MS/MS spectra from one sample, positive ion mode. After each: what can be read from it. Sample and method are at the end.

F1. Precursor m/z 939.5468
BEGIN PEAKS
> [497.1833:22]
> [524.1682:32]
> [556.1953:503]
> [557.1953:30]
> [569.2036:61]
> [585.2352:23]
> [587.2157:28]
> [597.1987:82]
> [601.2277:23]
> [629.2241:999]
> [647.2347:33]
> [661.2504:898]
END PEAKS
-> Ion formula probably C49H80NO16+. The selected precursor is its M+1 isotope peak. RT = 482 s

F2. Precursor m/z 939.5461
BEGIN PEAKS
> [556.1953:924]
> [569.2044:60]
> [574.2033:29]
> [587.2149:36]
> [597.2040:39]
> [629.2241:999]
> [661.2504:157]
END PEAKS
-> Ion formula probably C49H80NO16+. The selected precursor is its M+1 isotope peak. RT = 485 s

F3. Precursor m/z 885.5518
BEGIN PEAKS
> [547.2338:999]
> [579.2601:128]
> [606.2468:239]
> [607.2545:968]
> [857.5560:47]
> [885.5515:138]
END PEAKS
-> Tentatively Pheophytin-b, C=Cc1c(C)c2cc3nc(c4c5[nH]c(cc6nc(cc1[nH]2)C(C=O)=C6CC)c(C)c5C(=O)C4C(=O)OC)C(CCC(=O)OCC=C(C)CCCC(C)CCCC(C)CCCC(C)C)C3C or a related isomer (C55H72N4O6, [M+H]+). Class: Tetrapyrroles and derivatives. Estimated probability 0.67. RT = 485 s.
Possible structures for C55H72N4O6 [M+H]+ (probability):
  0.67 Pheophytin-b, C=Cc1c(C)c2cc3nc(c4c5[nH]c(cc6nc(cc1[nH]2)C(C=O)=C6CC)c(C)c5C(=O)C4C(=O)OC)C(CCC(=O)OCC=C(C)CCCC(C)CCCC(C)CCCC(C)C)C3C
  0.33 other
Peak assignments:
  885.5515 precursor
  857.5560 C54H73N4O5+
  607.2545 C35H35N4O6+
  606.2468 C35H34N4O6+•
  579.2601 C34H35N4O5+
  547.2338 C33H31N4O4+

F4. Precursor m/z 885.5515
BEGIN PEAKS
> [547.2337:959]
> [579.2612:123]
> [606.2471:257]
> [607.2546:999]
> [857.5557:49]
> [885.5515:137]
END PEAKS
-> Tentatively Pheophytin-b, C=Cc1c(C)c2cc3nc(c4c5[nH]c(cc6nc(cc1[nH]2)C(C=O)=C6CC)c(C)c5C(=O)C4C(=O)OC)C(CCC(=O)OCC=C(C)CCCC(C)CCCC(C)CCCC(C)C)C3C or a related isomer (C55H72N4O6, [M+H]+). Class: Tetrapyrroles and derivatives. Estimated probability 0.67. RT = 482 s.
Possible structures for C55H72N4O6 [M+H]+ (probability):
  0.67 Pheophytin-b, C=Cc1c(C)c2cc3nc(c4c5[nH]c(cc6nc(cc1[nH]2)C(C=O)=C6CC)c(C)c5C(=O)C4C(=O)OC)C(CCC(=O)OCC=C(C)CCCC(C)CCCC(C)CCCC(C)C)C3C
  0.33 other
Peak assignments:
  885.5515 precursor
  857.5557 C54H73N4O5+
  607.2546 C35H35N4O6+
  606.2471 C35H34N4O6+•
  579.2612 C34H35N4O5+
  547.2337 C33H31N4O4+

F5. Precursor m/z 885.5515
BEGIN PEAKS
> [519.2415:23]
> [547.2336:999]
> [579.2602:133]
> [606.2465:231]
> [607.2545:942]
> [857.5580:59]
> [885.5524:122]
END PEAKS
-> Tentatively Pheophytin-b, C=Cc1c(C)c2cc3nc(c4c5[nH]c(cc6nc(cc1[nH]2)C(C=O)=C6CC)c(C)c5C(=O)C4C(=O)OC)C(CCC(=O)OCC=C(C)CCCC(C)CCCC(C)CCCC(C)C)C3C or a related isomer (C55H72N4O6, [M+H]+). Class: Tetrapyrroles and derivatives. Estimated probability 0.67. RT = 474 s.
Possible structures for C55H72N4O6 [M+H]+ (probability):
  0.67 Pheophytin-b, C=Cc1c(C)c2cc3nc(c4c5[nH]c(cc6nc(cc1[nH]2)C(C=O)=C6CC)c(C)c5C(=O)C4C(=O)OC)C(CCC(=O)OCC=C(C)CCCC(C)CCCC(C)CCCC(C)C)C3C
  0.33 other
Peak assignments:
  885.5524 precursor
  857.5580 C54H73N4O5+
  607.2545 C35H35N4O6+
  606.2465 C35H34N4O6+•
  579.2602 C34H35N4O5+
  547.2336 C33H31N4O4+

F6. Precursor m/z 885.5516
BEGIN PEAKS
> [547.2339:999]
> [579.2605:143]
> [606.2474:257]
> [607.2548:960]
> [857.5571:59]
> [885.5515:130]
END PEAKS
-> Tentatively Pheophytin-b, C=Cc1c(C)c2cc3nc(c4c5[nH]c(cc6nc(cc1[nH]2)C(C=O)=C6CC)c(C)c5C(=O)C4C(=O)OC)C(CCC(=O)OCC=C(C)CCCC(C)CCCC(C)CCCC(C)C)C3C or a related isomer (C55H72N4O6, [M+H]+). Class: Tetrapyrroles and derivatives. Estimated probability 0.67. RT = 480 s.
Possible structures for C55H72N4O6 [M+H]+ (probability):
  0.67 Pheophytin-b, C=Cc1c(C)c2cc3nc(c4c5[nH]c(cc6nc(cc1[nH]2)C(C=O)=C6CC)c(C)c5C(=O)C4C(=O)OC)C(CCC(=O)OCC=C(C)CCCC(C)CCCC(C)CCCC(C)C)C3C
  0.33 other
Peak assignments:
  885.5515 precursor
  857.5571 C54H73N4O5+
  607.2548 C35H35N4O6+
  606.2474 C35H34N4O6+•
  579.2605 C34H35N4O5+
  547.2339 C33H31N4O4+

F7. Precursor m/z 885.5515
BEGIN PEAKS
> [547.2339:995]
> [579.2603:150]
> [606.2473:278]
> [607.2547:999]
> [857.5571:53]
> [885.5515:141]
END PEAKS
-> Tentatively Pheophytin-b, C=Cc1c(C)c2cc3nc(c4c5[nH]c(cc6nc(cc1[nH]2)C(C=O)=C6CC)c(C)c5C(=O)C4C(=O)OC)C(CCC(=O)OCC=C(C)CCCC(C)CCCC(C)CCCC(C)C)C3C or a related isomer (C55H72N4O6, [M+H]+). Class: Tetrapyrroles and derivatives. Estimated probability 0.67. RT = 468 s.
Possible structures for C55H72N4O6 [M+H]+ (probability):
  0.67 Pheophytin-b, C=Cc1c(C)c2cc3nc(c4c5[nH]c(cc6nc(cc1[nH]2)C(C=O)=C6CC)c(C)c5C(=O)C4C(=O)OC)C(CCC(=O)OCC=C(C)CCCC(C)CCCC(C)CCCC(C)C)C3C
  0.33 other
Peak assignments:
  885.5515 precursor
  857.5571 C54H73N4O5+
  607.2547 C35H35N4O6+
  606.2473 C35H34N4O6+•
  579.2603 C34H35N4O5+
  547.2339 C33H31N4O4+

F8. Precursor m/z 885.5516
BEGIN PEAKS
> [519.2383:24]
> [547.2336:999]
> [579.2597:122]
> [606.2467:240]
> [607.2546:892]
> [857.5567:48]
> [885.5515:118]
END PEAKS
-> Tentatively Pheophytin-b, C=Cc1c(C)c2cc3nc(c4c5[nH]c(cc6nc(cc1[nH]2)C(C=O)=C6CC)c(C)c5C(=O)C4C(=O)OC)C(CCC(=O)OCC=C(C)CCCC(C)CCCC(C)CCCC(C)C)C3C or a related isomer (C55H72N4O6, [M+H]+). Class: Tetrapyrroles and derivatives. Estimated probability 0.67. RT = 483 s.
Possible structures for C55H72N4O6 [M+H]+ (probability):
  0.67 Pheophytin-b, C=Cc1c(C)c2cc3nc(c4c5[nH]c(cc6nc(cc1[nH]2)C(C=O)=C6CC)c(C)c5C(=O)C4C(=O)OC)C(CCC(=O)OCC=C(C)CCCC(C)CCCC(C)CCCC(C)C)C3C
  0.33 other
Peak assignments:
  885.5515 precursor
  857.5567 C54H73N4O5+
  607.2546 C35H35N4O6+
  606.2467 C35H34N4O6+•
  579.2597 C34H35N4O5+
  547.2336 C33H31N4O4+

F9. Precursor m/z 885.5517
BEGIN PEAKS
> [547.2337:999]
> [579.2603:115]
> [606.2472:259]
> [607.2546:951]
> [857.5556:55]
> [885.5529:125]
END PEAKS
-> Tentatively Pheophytin-b, C=Cc1c(C)c2cc3nc(c4c5[nH]c(cc6nc(cc1[nH]2)C(C=O)=C6CC)c(C)c5C(=O)C4C(=O)OC)C(CCC(=O)OCC=C(C)CCCC(C)CCCC(C)CCCC(C)C)C3C or a related isomer (C55H72N4O6, [M+H]+). Class: Tetrapyrroles and derivatives. Estimated probability 0.67. RT = 472 s.
Possible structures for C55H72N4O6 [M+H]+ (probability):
  0.67 Pheophytin-b, C=Cc1c(C)c2cc3nc(c4c5[nH]c(cc6nc(cc1[nH]2)C(C=O)=C6CC)c(C)c5C(=O)C4C(=O)OC)C(CCC(=O)OCC=C(C)CCCC(C)CCCC(C)CCCC(C)C)C3C
  0.33 other
Peak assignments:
  885.5529 precursor
  857.5556 C54H73N4O5+
  607.2546 C35H35N4O6+
  606.2472 C35H34N4O6+•
  579.2603 C34H35N4O5+
  547.2337 C33H31N4O4+

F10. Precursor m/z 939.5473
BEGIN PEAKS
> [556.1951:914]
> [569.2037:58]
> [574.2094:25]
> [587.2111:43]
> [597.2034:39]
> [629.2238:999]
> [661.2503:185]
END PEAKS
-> Ion formula probably C49H80NO16+. The selected precursor is its M+1 isotope peak. RT = 484 s

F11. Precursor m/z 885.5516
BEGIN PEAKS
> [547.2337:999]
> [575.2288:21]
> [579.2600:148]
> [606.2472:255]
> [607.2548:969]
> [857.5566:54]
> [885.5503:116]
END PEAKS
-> Tentatively Pheophytin-b, C=Cc1c(C)c2cc3nc(c4c5[nH]c(cc6nc(cc1[nH]2)C(C=O)=C6CC)c(C)c5C(=O)C4C(=O)OC)C(CCC(=O)OCC=C(C)CCCC(C)CCCC(C)CCCC(C)C)C3C or a related isomer (C55H72N4O6, [M+H]+). Class: Tetrapyrroles and derivatives. Estimated probability 0.67. RT = 470 s.
Possible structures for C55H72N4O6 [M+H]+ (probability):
  0.67 Pheophytin-b, C=Cc1c(C)c2cc3nc(c4c5[nH]c(cc6nc(cc1[nH]2)C(C=O)=C6CC)c(C)c5C(=O)C4C(=O)OC)C(CCC(=O)OCC=C(C)CCCC(C)CCCC(C)CCCC(C)C)C3C
  0.33 other
Peak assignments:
  885.5503 precursor
  857.5566 C54H73N4O5+
  607.2548 C35H35N4O6+
  606.2472 C35H34N4O6+•
  579.2600 C34H35N4O5+
  547.2337 C33H31N4O4+

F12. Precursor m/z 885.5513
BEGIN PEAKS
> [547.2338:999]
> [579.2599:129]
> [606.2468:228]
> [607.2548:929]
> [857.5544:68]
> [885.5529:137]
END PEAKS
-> Tentatively Pheophytin-b, C=Cc1c(C)c2cc3nc(c4c5[nH]c(cc6nc(cc1[nH]2)C(C=O)=C6CC)c(C)c5C(=O)C4C(=O)OC)C(CCC(=O)OCC=C(C)CCCC(C)CCCC(C)CCCC(C)C)C3C or a related isomer (C55H72N4O6, [M+H]+). Class: Tetrapyrroles and derivatives. Estimated probability 0.67. RT = 481 s.
Possible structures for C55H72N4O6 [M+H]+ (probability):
  0.67 Pheophytin-b, C=Cc1c(C)c2cc3nc(c4c5[nH]c(cc6nc(cc1[nH]2)C(C=O)=C6CC)c(C)c5C(=O)C4C(=O)OC)C(CCC(=O)OCC=C(C)CCCC(C)CCCC(C)CCCC(C)C)C3C
  0.33 other
Peak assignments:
  885.5529 precursor
  607.2548 C35H35N4O6+
  606.2468 C35H34N4O6+•
  579.2599 C34H35N4O5+
  547.2338 C33H31N4O4+

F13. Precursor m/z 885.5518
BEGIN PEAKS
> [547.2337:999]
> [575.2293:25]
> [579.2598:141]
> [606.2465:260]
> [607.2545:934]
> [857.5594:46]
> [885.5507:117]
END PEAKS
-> Tentatively Pheophytin-b, C=Cc1c(C)c2cc3nc(c4c5[nH]c(cc6nc(cc1[nH]2)C(C=O)=C6CC)c(C)c5C(=O)C4C(=O)OC)C(CCC(=O)OCC=C(C)CCCC(C)CCCC(C)CCCC(C)C)C3C or a related isomer (C55H72N4O6, [M+H]+). Class: Tetrapyrroles and derivatives. Estimated probability 0.67. RT = 484 s.
Possible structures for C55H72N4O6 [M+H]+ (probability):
  0.67 Pheophytin-b, C=Cc1c(C)c2cc3nc(c4c5[nH]c(cc6nc(cc1[nH]2)C(C=O)=C6CC)c(C)c5C(=O)C4C(=O)OC)C(CCC(=O)OCC=C(C)CCCC(C)CCCC(C)CCCC(C)C)C3C
  0.33 other
Peak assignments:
  885.5507 precursor
  857.5594 C54H73N4O5+
  607.2545 C35H35N4O6+
  606.2465 C35H34N4O6+•
  579.2598 C34H35N4O5+
  547.2337 C33H31N4O4+

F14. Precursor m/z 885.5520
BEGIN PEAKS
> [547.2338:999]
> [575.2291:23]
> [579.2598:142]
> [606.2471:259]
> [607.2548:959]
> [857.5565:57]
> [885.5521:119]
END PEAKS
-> Tentatively Pheophytin-b, C=Cc1c(C)c2cc3nc(c4c5[nH]c(cc6nc(cc1[nH]2)C(C=O)=C6CC)c(C)c5C(=O)C4C(=O)OC)C(CCC(=O)OCC=C(C)CCCC(C)CCCC(C)CCCC(C)C)C3C or a related isomer (C55H72N4O6, [M+H]+). Class: Tetrapyrroles and derivatives. Estimated probability 0.67. RT = 471 s.
Possible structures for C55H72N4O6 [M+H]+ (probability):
  0.67 Pheophytin-b, C=Cc1c(C)c2cc3nc(c4c5[nH]c(cc6nc(cc1[nH]2)C(C=O)=C6CC)c(C)c5C(=O)C4C(=O)OC)C(CCC(=O)OCC=C(C)CCCC(C)CCCC(C)CCCC(C)C)C3C
  0.33 other
Peak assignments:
  885.5521 precursor
  857.5565 C54H73N4O5+
  607.2548 C35H35N4O6+
  606.2471 C35H34N4O6+•
  579.2598 C34H35N4O5+
  547.2338 C33H31N4O4+

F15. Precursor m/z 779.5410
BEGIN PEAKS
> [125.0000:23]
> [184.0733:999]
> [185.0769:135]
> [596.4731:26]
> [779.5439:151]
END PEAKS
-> Probably PC 36:6, C44H76NO8P, as [M+H]+. The selected precursor is its M+1 isotope peak. Estimated probability 0.86. RT = 486 s

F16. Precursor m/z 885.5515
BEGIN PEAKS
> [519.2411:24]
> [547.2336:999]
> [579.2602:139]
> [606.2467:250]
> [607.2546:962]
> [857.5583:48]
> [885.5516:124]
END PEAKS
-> Tentatively Pheophytin-b, C=Cc1c(C)c2cc3nc(c4c5[nH]c(cc6nc(cc1[nH]2)C(C=O)=C6CC)c(C)c5C(=O)C4C(=O)OC)C(CCC(=O)OCC=C(C)CCCC(C)CCCC(C)CCCC(C)C)C3C or a related isomer (C55H72N4O6, [M+H]+). Class: Tetrapyrroles and derivatives. Estimated probability 0.67. RT = 473 s.
Possible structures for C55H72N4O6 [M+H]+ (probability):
  0.67 Pheophytin-b, C=Cc1c(C)c2cc3nc(c4c5[nH]c(cc6nc(cc1[nH]2)C(C=O)=C6CC)c(C)c5C(=O)C4C(=O)OC)C(CCC(=O)OCC=C(C)CCCC(C)CCCC(C)CCCC(C)C)C3C
  0.33 other
Peak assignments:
  885.5516 precursor
  857.5583 C54H73N4O5+
  607.2546 C35H35N4O6+
  606.2467 C35H34N4O6+•
  579.2602 C34H35N4O5+
  547.2336 C33H31N4O4+

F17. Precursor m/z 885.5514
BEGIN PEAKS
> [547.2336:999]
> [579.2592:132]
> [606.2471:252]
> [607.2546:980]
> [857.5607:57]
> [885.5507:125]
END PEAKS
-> Tentatively Pheophytin-b, C=Cc1c(C)c2cc3nc(c4c5[nH]c(cc6nc(cc1[nH]2)C(C=O)=C6CC)c(C)c5C(=O)C4C(=O)OC)C(CCC(=O)OCC=C(C)CCCC(C)CCCC(C)CCCC(C)C)C3C or a related isomer (C55H72N4O6, [M+H]+). Class: Tetrapyrroles and derivatives. Estimated probability 0.67. RT = 475 s.
Possible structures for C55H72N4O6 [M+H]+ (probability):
  0.67 Pheophytin-b, C=Cc1c(C)c2cc3nc(c4c5[nH]c(cc6nc(cc1[nH]2)C(C=O)=C6CC)c(C)c5C(=O)C4C(=O)OC)C(CCC(=O)OCC=C(C)CCCC(C)CCCC(C)CCCC(C)C)C3C
  0.33 other
Peak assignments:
  885.5507 precursor
  857.5607 C54H73N4O5+
  607.2546 C35H35N4O6+
  606.2471 C35H34N4O6+•
  579.2592 C34H35N4O5+
  547.2336 C33H31N4O4+

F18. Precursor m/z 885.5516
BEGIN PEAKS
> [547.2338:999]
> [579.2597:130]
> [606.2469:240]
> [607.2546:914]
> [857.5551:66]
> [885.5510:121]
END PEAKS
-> Tentatively Pheophytin-b, C=Cc1c(C)c2cc3nc(c4c5[nH]c(cc6nc(cc1[nH]2)C(C=O)=C6CC)c(C)c5C(=O)C4C(=O)OC)C(CCC(=O)OCC=C(C)CCCC(C)CCCC(C)CCCC(C)C)C3C or a related isomer (C55H72N4O6, [M+H]+). Class: Tetrapyrroles and derivatives. Estimated probability 0.67. RT = 479 s.
Possible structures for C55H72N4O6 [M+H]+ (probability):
  0.67 Pheophytin-b, C=Cc1c(C)c2cc3nc(c4c5[nH]c(cc6nc(cc1[nH]2)C(C=O)=C6CC)c(C)c5C(=O)C4C(=O)OC)C(CCC(=O)OCC=C(C)CCCC(C)CCCC(C)CCCC(C)C)C3C
  0.33 other
Peak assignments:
  885.5510 precursor
  857.5551 C54H73N4O5+
  607.2546 C35H35N4O6+
  606.2469 C35H34N4O6+•
  579.2597 C34H35N4O5+
  547.2338 C33H31N4O4+

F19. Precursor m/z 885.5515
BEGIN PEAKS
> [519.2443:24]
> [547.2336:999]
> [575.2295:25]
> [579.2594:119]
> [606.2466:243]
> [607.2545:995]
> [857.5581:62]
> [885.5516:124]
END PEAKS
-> Tentatively Pheophytin-b, C=Cc1c(C)c2cc3nc(c4c5[nH]c(cc6nc(cc1[nH]2)C(C=O)=C6CC)c(C)c5C(=O)C4C(=O)OC)C(CCC(=O)OCC=C(C)CCCC(C)CCCC(C)CCCC(C)C)C3C or a related isomer (C55H72N4O6, [M+H]+). Class: Tetrapyrroles and derivatives. Estimated probability 0.67. RT = 478 s.
Possible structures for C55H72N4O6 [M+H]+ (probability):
  0.67 Pheophytin-b, C=Cc1c(C)c2cc3nc(c4c5[nH]c(cc6nc(cc1[nH]2)C(C=O)=C6CC)c(C)c5C(=O)C4C(=O)OC)C(CCC(=O)OCC=C(C)CCCC(C)CCCC(C)CCCC(C)C)C3C
  0.33 other
Peak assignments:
  885.5516 precursor
  857.5581 C54H73N4O5+
  607.2545 C35H35N4O6+
  606.2466 C35H34N4O6+•
  579.2594 C34H35N4O5+
  547.2336 C33H31N4O4+

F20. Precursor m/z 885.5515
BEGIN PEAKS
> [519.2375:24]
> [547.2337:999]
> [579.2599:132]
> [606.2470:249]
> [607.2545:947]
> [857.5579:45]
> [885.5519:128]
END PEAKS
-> Tentatively Pheophytin-b, C=Cc1c(C)c2cc3nc(c4c5[nH]c(cc6nc(cc1[nH]2)C(C=O)=C6CC)c(C)c5C(=O)C4C(=O)OC)C(CCC(=O)OCC=C(C)CCCC(C)CCCC(C)CCCC(C)C)C3C or a related isomer (C55H72N4O6, [M+H]+). Class: Tetrapyrroles and derivatives. Estimated probability 0.67. RT = 476 s.
Possible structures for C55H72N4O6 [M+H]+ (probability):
  0.67 Pheophytin-b, C=Cc1c(C)c2cc3nc(c4c5[nH]c(cc6nc(cc1[nH]2)C(C=O)=C6CC)c(C)c5C(=O)C4C(=O)OC)C(CCC(=O)OCC=C(C)CCCC(C)CCCC(C)CCCC(C)C)C3C
  0.33 other
Peak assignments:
  885.5519 precursor
  857.5579 C54H73N4O5+
  607.2545 C35H35N4O6+
  606.2470 C35H34N4O6+•
  579.2599 C34H35N4O5+
  547.2337 C33H31N4O4+

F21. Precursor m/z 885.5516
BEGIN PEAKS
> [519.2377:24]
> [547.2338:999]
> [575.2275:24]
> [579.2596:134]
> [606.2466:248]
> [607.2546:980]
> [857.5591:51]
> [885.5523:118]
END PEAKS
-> Tentatively Pheophytin-b, C=Cc1c(C)c2cc3nc(c4c5[nH]c(cc6nc(cc1[nH]2)C(C=O)=C6CC)c(C)c5C(=O)C4C(=O)OC)C(CCC(=O)OCC=C(C)CCCC(C)CCCC(C)CCCC(C)C)C3C or a related isomer (C55H72N4O6, [M+H]+). Class: Tetrapyrroles and derivatives. Estimated probability 0.67. RT = 469 s.
Possible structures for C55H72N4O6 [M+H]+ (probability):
  0.67 Pheophytin-b, C=Cc1c(C)c2cc3nc(c4c5[nH]c(cc6nc(cc1[nH]2)C(C=O)=C6CC)c(C)c5C(=O)C4C(=O)OC)C(CCC(=O)OCC=C(C)CCCC(C)CCCC(C)CCCC(C)C)C3C
  0.33 other
Peak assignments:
  885.5523 precursor
  857.5591 C54H73N4O5+
  607.2546 C35H35N4O6+
  606.2466 C35H34N4O6+•
  579.2596 C34H35N4O5+
  547.2338 C33H31N4O4+

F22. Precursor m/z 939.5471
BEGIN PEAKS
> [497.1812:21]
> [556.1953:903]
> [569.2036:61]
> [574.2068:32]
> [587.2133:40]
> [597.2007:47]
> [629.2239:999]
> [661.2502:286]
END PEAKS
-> Ion formula probably C49H80NO16+. The selected precursor is its M+1 isotope peak. RT = 483 s

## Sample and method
Species: Albizia julibrissin
MS platform: Orbitrap Fusion
Material: leaf
Setting: botanical garden, adult live plants
Data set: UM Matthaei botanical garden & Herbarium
Tags: Plant peptides
